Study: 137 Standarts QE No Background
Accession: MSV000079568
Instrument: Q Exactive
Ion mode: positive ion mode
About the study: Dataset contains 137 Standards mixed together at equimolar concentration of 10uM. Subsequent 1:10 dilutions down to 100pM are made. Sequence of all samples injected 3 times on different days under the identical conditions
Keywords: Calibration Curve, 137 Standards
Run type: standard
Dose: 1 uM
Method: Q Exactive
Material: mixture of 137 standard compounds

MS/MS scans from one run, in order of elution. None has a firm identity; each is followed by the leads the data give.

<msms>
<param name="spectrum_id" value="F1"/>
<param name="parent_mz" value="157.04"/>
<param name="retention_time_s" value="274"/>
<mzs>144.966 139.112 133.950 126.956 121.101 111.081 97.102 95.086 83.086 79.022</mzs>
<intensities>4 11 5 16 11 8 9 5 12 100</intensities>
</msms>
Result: The ion at 79.022 would be the monomer if this is a proton-bound dimer.

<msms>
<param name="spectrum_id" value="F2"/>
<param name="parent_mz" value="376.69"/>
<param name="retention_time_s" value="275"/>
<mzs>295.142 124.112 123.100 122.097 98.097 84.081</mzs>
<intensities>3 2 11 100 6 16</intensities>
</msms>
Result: Low-mass fragments fit 122.097 C8H12N+, 98.097 C6H12N+, 84.081 C5H10N+. Commonly read as 84.081 (lysine or pipecolate immonium), though other structures fit.

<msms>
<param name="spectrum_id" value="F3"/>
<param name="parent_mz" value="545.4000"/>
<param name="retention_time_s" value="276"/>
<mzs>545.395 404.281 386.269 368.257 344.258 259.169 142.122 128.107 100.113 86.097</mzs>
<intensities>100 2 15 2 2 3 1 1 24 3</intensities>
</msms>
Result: Low-mass fragments fit 100.113 C6H14N+, 86.097 C5H12N+.
